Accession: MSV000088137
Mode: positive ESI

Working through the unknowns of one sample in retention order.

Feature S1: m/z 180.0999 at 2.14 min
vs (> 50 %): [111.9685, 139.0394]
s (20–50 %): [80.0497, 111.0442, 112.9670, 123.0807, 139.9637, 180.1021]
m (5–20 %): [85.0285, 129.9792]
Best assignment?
Best ion formula, uncertain: C8H15NNaO2+. Another ion of the same compound would help confirm this. Much of the strong signal is not assigned to this ion.

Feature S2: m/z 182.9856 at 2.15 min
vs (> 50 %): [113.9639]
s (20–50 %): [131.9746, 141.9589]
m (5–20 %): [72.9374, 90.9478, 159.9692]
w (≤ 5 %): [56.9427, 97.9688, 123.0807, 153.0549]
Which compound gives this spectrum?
Likely inorganic or metal-containing ion.

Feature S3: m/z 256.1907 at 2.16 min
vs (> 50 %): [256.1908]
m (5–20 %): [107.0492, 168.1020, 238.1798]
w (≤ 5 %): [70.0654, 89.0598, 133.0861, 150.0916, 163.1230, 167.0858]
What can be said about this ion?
Best ion formula, uncertain: C14H26NO3+.

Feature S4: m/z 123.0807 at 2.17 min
vs (> 50 %): [79.0181 [C5H3O+ (loss of C3H8)], 123.0807 [C8H11O+ (precursor)]]
s (20–50 %): [88.0232]
m (5–20 %): [67.0546 [C5H7+ (loss of C3H4O)], 70.0130, 79.0544 [C6H7+ (loss of C2H4O)], 95.0493 [C6H7O+ (loss of C2H4)], 95.0856 [C7H11+ (loss of CO)], 96.0444, 100.0245]
Annotation?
C8H11O+; most likely C8H10O as [M+H]+. No structure assigned.
Candidates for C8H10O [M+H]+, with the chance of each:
1-Phenylethanol, CC(O)c1ccccc1, p=0.12
2-Phenylethanol, OCCc1ccccc1, p=0.05
2-Methylbenzyl alcohol, Cc1ccccc1CO, p=0.05
none of these, p=0.78

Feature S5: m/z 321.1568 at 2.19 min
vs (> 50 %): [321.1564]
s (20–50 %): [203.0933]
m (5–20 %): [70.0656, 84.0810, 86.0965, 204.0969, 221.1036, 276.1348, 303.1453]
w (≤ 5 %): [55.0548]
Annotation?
Ranked ion formulas (unconfirmed): C15H21N4O4+ 0.45. Mass differences fit H2O to 303.1453, CH3NO to 276.1348. Low-mass fragments fit 86.0965 C5H12N+, 84.0810 C5H10N+, 70.0656 C4H8N+, 55.0548 C4H7+. Commonly read as 86.0965 (leucine or isoleucine immonium), 84.0810 (lysine or pipecolate immonium), 70.0656 (proline immonium), though other structures fit.

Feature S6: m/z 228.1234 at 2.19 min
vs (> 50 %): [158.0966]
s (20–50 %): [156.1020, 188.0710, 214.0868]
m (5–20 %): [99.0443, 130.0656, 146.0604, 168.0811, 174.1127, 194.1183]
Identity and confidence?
Best ion formula, uncertain: C11H18NO4+.

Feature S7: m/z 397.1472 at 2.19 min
vs (> 50 %): [167.0704 [C9H11O3+]]
s (20–50 %): [397.1469 [C17H26NaO9+ (precursor)]]
m (5–20 %): [86.0964, 168.0737, 235.0937 [C11H16NaO4+], 345.1340]
w (≤ 5 %): [70.0653, 111.0443 [C6H7O2+], 116.0708, 313.1078]
Identity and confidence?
[M+Na]+ of C17H26O9; a weak lead is Dihydrosyringin, COc1cc(CCCO)cc(OC)c1OC1OC(CO)C(O)C(O)C1O or something close to it.
Candidates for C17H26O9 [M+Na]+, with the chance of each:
Dihydrosyringin, COc1cc(CCCO)cc(OC)c1OC1OC(CO)C(O)C(O)C1O, p=0.43
none of these, p=0.57

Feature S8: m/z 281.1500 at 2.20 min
vs (> 50 %): [281.1494 [C14H21N2O4+ (precursor)]]
s (20–50 %): [100.0757 [C5H10NO+], 146.0927]
m (5–20 %): [70.0655 [C4H8N+], 84.0808 [C5H10N+], 86.0964 [C5H12N+], 91.0543 [C7H7+], 105.0701 [C8H9+], 136.0760 [C8H10NO+], 264.0874]
Which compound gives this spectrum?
Best ion formula, uncertain: C14H21N2O4+.
Candidates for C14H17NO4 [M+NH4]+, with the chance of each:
mobecarb, O=C(CN1CCOCC1)OCC(=O)c1ccccc1, p=0.25
none of these, p=0.75

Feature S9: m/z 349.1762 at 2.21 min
vs (> 50 %): [349.1757 [C18H25N2O5+ (precursor)]]
s (20–50 %): [231.1129 [C13H15N2O2+]]
m (5–20 %): [70.0656 [C4H8N+], 84.0811 [C5H10N+], 116.0710 [C5H10NO2+], 173.1291 [C8H17N2O2+], 182.0820 [C9H12NO3+], 207.1136 [C11H15N2O2+], 248.1393, 249.1243 [C13H17N2O3+]]
Which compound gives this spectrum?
The ion is C18H25N2O5+. This scan alone may not settle the call.

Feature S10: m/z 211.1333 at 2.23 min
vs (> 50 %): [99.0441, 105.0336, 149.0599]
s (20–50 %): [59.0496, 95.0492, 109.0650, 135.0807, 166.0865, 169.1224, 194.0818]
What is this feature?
Mass differences fit C2H2O to 169.1224. Low-mass fragments fit 169.1224 C10H17O2+, 135.0807 C9H11O+, 109.0650 C7H9O+, 99.0441 C5H7O2+, 95.0492 C6H7O+, 59.0496 C3H7O+.

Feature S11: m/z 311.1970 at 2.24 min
vs (> 50 %): [311.1968 [C16H27N2O4+ (precursor)]]
m (5–20 %): [55.0548 [C4H7+], 101.0598 [C5H9O2+], 111.0919 [C6H11N2+], 211.1082 [C10H15N2O3+], 211.1445 [C11H19N2O2+]]
w (≤ 5 %): [84.0810 [C5H10N+], 86.0966 [C5H12N+], 193.0979 [C10H13N2O2+], 211.0537]
What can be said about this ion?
Best ion formula, uncertain: C16H27N2O4+. This scan alone may not settle the call.

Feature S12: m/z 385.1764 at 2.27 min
vs (> 50 %): [385.1760 [C21H25N2O5+ (precursor)]]
s (20–50 %): [324.1467 [C19H20N2O3+•]]
m (5–20 %): [70.0654 [C4H8N+], 72.0810 [C4H10N+], 84.0809 [C5H10N+], 86.0965 [C5H12N+], 103.0393 [C4H7O3+], 116.0708 [C5H10NO2+], 226.1082 [C11H16NO4+], 381.8038]
What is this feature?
Best ion formula, uncertain: C21H25N2O5+.

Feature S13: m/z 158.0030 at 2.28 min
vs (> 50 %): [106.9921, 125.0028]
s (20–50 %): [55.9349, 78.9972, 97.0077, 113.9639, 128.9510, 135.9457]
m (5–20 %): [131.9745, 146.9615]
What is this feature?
Likely iron adduct ion: FeC5H10O2+. This scan alone may not settle the call.

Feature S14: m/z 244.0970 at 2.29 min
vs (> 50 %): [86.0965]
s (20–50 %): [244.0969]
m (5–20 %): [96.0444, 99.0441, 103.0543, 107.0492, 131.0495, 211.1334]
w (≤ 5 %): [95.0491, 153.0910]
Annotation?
Best ion formula, uncertain: C14H14NO3+.

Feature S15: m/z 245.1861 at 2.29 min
vs (> 50 %): [86.0965 [C5H12N+]]
s (20–50 %): [99.0441 [C5H7O2+]]
m (5–20 %): [87.0999, 95.0492 [C6H7O+], 109.0649 [C7H9O+], 124.0872, 151.1120 [C10H15O+ (loss of C2H10N2O2)], 153.0912 [C9H13O2+ (loss of C3H12N2O)], 169.1225 [C10H17O2+ (loss of C2H8N2O)], 211.1330]
Identity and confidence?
[M+H]+ of C12H24N2O3; a weak lead is Leucylleucine, CC(C)CC(N)C(=O)NC(CC(C)C)C(=O)O or something close to it. Likely class: Carboxylic acids and derivatives.
Candidates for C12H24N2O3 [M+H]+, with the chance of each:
H-Leu-Ile-OH, CCC(C)C(NC(=O)C(N)CC(C)C)C(=O)O, p=0.06
Leucylleucine, CC(C)CC(N)C(=O)NC(CC(C)C)C(=O)O, p=0.05
none of these, p=0.89

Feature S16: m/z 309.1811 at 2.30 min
vs (> 50 %): [309.1810 [C16H25N2O4+ (precursor)]]
s (20–50 %): [209.1288 [C11H17N2O2+]]
m (5–20 %): [55.0547 [C4H7+], 101.0598 [C5H9O2+]]
w (≤ 5 %): [83.0492 [C5H7O+], 109.0762 [C6H9N2+], 193.0976 [C10H13N2O2+], 210.1322, 211.1080 [C10H15N2O3+ (loss of C6H10O)], 293.1496 [C15H21N2O4+ (loss of CH4)]]
Best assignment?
C16H25N2O4+; most likely C16H24N2O4 as [M+H]+. No structure assigned. This scan alone may not settle the call.

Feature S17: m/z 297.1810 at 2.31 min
vs (> 50 %): [180.1021 [C10H14NO2+]]
m (5–20 %): [80.0497 [C5H6N+], 101.0598 [C5H9O2+], 181.1055, 297.1809 [C15H25N2O4+ (precursor)]]
w (≤ 5 %): [150.0914]
What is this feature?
Best ion formula, uncertain: C15H25N2O4+. Another ion of the same compound would help confirm this.

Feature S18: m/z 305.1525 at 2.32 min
vs (> 50 %): [188.0744 [C8H14NO2S+], 305.1522 [C13H25N2O4S+ (precursor)]]
s (20–50 %): [101.0599 [C5H9O2+], 144.1022 [C7H14NO2+], 180.1023 [C10H14NO2+], 247.0603]
m (5–20 %): [100.0758 [C5H10NO+], 118.0864 [C5H12NO2+], 126.0917 [C7H12NO+], 207.1382 [C13H19O2+ (loss of H6N2O2S)]]
Annotation?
C13H25N2O4S+; most likely C13H24N2O4S as [M+H]+. No structure assigned.

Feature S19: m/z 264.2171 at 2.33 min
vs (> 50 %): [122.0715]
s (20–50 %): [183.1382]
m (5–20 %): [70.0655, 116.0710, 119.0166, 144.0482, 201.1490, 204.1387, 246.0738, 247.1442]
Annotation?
Best ion formula, uncertain: C13H30NO4+. This scan alone may not settle the call.

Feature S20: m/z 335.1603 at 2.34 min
vs (> 50 %): [335.1603 [C17H23N2O5+ (precursor)]]
s (20–50 %): [235.1078 [C12H15N2O3+]]
w (≤ 5 %): [55.0547 [C4H7+], 70.0655 [C4H8N+], 84.0809 [C5H10N+], 101.0599 [C5H9O2+], 135.0556 [C7H7N2O+], 236.1113, 237.1236 [C12H17N2O3+ (loss of C5H6O2)], 290.1498]
What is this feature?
C17H23N2O5+; most likely C17H22N2O5 as [M+H]+. No structure assigned. This scan alone may not settle the call.

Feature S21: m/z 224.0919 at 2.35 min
vs (> 50 %): [207.1495]
s (20–50 %): [164.0707 [C9H10NO2+ (loss of C2H4O2)], 182.0816 [C9H12NO3+ (loss of C2H2O)], 208.0607 [C10H10NO4+ (loss of CH4)]]
m (5–20 %): [95.0856 [C7H11+], 101.0598 [C5H9O2+], 122.0603 [C7H8NO+], 124.0397 [C6H6NO2+], 125.0712, 224.0914 [C11H14NO4+ (precursor)]]
What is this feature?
C11H14NO4+; most likely C11H13NO4 as [M+H]+. No structure assigned.

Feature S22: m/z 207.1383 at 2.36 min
vs (> 50 %): [95.0856 [C7H11+], 149.0963 [C10H13O+ (loss of C3H6O)]]
s (20–50 %): [84.9599, 123.0807 [C8H11O+ (loss of C5H8O)], 162.0550, 207.1384 [C13H19O2+ (precursor)]]
m (5–20 %): [107.0857 [C8H11+], 119.0858 [C9H11+ (loss of C4H8O2)], 121.1013 [C9H13+ (loss of C4H6O2)], 189.1278 [C13H17O+ (loss of H2O)]]
What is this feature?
C13H19O2+; most likely C13H18O2 as [M+H]+. No structure assigned.
Candidates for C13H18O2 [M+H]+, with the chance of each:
3,5,5-trimethyl-4-[(E)-3-oxobut-1-enyl]cyclohex-3-en-1-one, CC(=O)C=CC1=C(C)CC(=O)CC1(C)C, p=0.07
4-Oxo-b-ionone, CC(=O)C=CC1=C(C)C(=O)CCC1(C)C, p=0.03
none of these, p=0.90

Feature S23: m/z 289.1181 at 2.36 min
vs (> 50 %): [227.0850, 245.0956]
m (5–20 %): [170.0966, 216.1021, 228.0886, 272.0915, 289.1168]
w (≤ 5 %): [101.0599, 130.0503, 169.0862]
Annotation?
C15H17N2O4+; most likely C15H16N2O4 as [M+H]+. No structure assigned. Much of the strong signal is not assigned to this ion.

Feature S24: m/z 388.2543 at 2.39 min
vs (> 50 %): [89.0598 [C4H9O2+], 133.0863 [C6H13O3+]]
m (5–20 %): [177.1124 [C8H17O4+], 371.2277 [C16H35O9+ (loss of NH3)]]
w (≤ 5 %): [87.0442 [C4H7O2+], 90.0631, 134.0896, 283.1753, 372.2314]
Which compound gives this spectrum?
[M+NH4]+ of C16H34O9, probably Octaethylene glycol, OCCOCCOCCOCCOCCOCCOCCOCCO. Likely class: Organooxygen compounds.
Candidates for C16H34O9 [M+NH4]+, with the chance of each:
Octaethylene glycol, OCCOCCOCCOCCOCCOCCOCCOCCO, p=0.90
none of these, p=0.10

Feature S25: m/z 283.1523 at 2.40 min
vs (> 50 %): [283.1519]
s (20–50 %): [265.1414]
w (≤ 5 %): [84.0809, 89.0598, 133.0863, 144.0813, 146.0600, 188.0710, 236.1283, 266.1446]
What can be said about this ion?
Mass differences fit H2O to 265.1414. Low-mass fragments fit 144.0813 C10H10N+, 133.0863 C6H13O3+, 89.0598 C4H9O2+, 84.0809 C5H10N+. Commonly read as 89.0598 (polyethylene glycol unit), though other structures fit.

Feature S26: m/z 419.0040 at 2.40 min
vs (> 50 %): [221.0188 [C6H11ClNaO5+], 238.9849 [C6H10Cl2NaO4+], 419.0039 [C12H19Cl3NaO8+ (precursor)]]
s (20–50 %): [85.0285 [C4H5O2+], 200.9899, 240.9818 [C11H7Cl2O2+]]
m (5–20 %): [184.9762, 202.9867, 203.0084 [C6H9ClNaO4+], 223.0157 [C11H8ClO3+]]
Best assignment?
Likely Sucralose, OCC1OC(OC2(CCl)OC(CCl)C(O)C2O)C(O)C(O)C1Cl or a close isomer (C12H19Cl3O8, [M+Na]+). Likely class: Organooxygen compounds.
Candidates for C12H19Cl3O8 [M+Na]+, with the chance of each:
Sucralose, OCC1OC(OC2(CCl)OC(CCl)C(O)C2O)C(O)C(O)C1Cl, p=0.87
none of these, p=0.13

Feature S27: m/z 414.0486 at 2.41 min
vs (> 50 %): [85.0285 [C4H5O2+], 198.9929 [C6H9Cl2O3+]]
s (20–50 %): [180.9820 [C6H7Cl2O2+], 200.9899]
m (5–20 %): [57.0340 [C3H5O+], 121.0053 [C4H6ClO2+], 162.0316 [C6H9ClNO2+], 163.0157 [C6H8ClO3+], 216.0191 [C6H12Cl2NO3+], 216.0634 [C6H15ClNO5+]]
Which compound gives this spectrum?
Likely Sucralose, OCC1OC(OC2(CCl)OC(CCl)C(O)C2O)C(O)C(O)C1Cl or a close isomer (C12H19Cl3O8, [M+NH4]+). Likely class: Organooxygen compounds.
Candidates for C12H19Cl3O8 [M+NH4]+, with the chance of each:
Sucralose, OCC1OC(OC2(CCl)OC(CCl)C(O)C2O)C(O)C(O)C1Cl, p=0.46
OCC1OC(CCl)(OC2OC(CCl)C(Cl)C(O)C2O)C(O)C1O, p=0.08
OC1C(CCl)OC(OC2(CCl)OC(CCl)C(O)C2O)C(O)C1O, p=0.06
OCC1(OC2OC(CCl)C(Cl)C(O)C2O)OC(CCl)C(O)C1O, p=0.05
none of these, p=0.35

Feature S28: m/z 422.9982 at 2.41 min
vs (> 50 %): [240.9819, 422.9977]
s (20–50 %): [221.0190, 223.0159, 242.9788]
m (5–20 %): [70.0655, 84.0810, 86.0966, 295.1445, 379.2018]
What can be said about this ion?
Low-mass fragments fit 86.0966 C5H12N+, 84.0810 C5H10N+, 70.0655 C4H8N+. Commonly read as 86.0966 (leucine or isoleucine immonium), 84.0810 (lysine or pipecolate immonium), 70.0655 (proline immonium), though other structures fit.

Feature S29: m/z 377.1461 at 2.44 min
vs (> 50 %): [181.0862 [C10H13O3+]]
s (20–50 %): [243.0878 [C12H11N4O2+]]
m (5–20 %): [377.1459 [C17H21N4O6+ (precursor)]]
w (≤ 5 %): [69.0338, 70.0654, 84.0809, 99.0441, 172.0872, 182.0897, 244.0912]
Best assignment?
[M+H]+ of C17H20N4O6, probably Riboflavin, Cc1cc2nc3c(=O)[nH]c(=O)nc-3n(CC(O)C(O)C(O)CO)c2cc1C. Likely class: Pteridines and derivatives.
Candidates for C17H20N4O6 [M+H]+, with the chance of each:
Riboflavin, Cc1cc2nc3c(=O)[nH]c(=O)nc-3n(CC(O)C(O)C(O)CO)c2cc1C, p=0.70
Cc1cc2nc3[nH]c(=O)n(CC(O)C(O)C(O)CO)c(=O)c3nc2cc1C, p=0.11
Cc1cc2nc(-c3nnco3)c(=O)n(CC(O)C(O)C(O)CO)c2cc1C, p=0.07
Cc1cccc2c1nc1c(=O)n(C)c(=O)nc-1n2CC(O)C(O)C(O)CO, p=0.04
none of these, p=0.08

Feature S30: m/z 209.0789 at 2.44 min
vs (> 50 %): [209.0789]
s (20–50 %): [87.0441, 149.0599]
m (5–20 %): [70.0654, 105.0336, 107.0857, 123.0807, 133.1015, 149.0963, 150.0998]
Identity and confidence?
Low-mass fragments fit 123.0807 C8H11O+, 107.0857 C8H11+, 87.0441 C4H7O2+, 70.0654 C4H8N+. Commonly read as 70.0654 (proline immonium), though other structures fit.

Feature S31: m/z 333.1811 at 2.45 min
vs (> 50 %): [333.1810 [C18H25N2O4+ (precursor)]]
m (5–20 %): [120.0808 [C8H10N+], 233.1285 [C13H17N2O2+], 235.1076 [C12H15N2O3+ (loss of C6H10O)]]
w (≤ 5 %): [55.0547 [C4H7+], 86.0965 [C5H12N+], 91.8882, 116.0707 [C5H10NO2+], 133.0764 [C8H9N2+], 234.1322]
Identity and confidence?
C18H25N2O4+; most likely C18H24N2O4 as [M+H]+. No structure assigned.

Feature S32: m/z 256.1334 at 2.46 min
vs (> 50 %): [156.0809 [C11H10N+], 256.1332 [C16H18NO2+ (precursor)]]
s (20–50 %): [137.0601 [C8H9O2+], 238.1550]
m (5–20 %): [55.0547 [C4H7+], 101.0598 [C5H9O2+], 113.9639, 133.0652 [C9H9O+], 165.0913 [C10H13O2+ (loss of C6H5N)], 221.0809]
What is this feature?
C16H18NO2+; most likely C16H18NO2 as [M]+. No structure assigned.
Candidates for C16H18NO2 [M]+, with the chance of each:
O=C(O)CCCC[n+]1ccc(-c2ccccc2)cc1 (in silico), p=0.23
none of these, p=0.77

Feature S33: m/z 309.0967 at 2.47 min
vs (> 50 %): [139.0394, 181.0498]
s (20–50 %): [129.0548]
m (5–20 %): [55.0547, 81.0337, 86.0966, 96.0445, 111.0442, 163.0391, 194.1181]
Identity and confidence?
Low-mass fragments fit 139.0394 C7H7O3+, 129.0548 C6H9O3+, 111.0442 C6H7O2+, 96.0445 C5H6NO+, 86.0966 C5H12N+, 81.0337 C5H5O+, 55.0547 C4H7+.

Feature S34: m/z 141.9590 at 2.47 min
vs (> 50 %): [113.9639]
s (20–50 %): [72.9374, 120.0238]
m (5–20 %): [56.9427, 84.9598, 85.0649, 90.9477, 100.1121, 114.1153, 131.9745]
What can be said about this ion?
Likely inorganic or metal-containing ion.
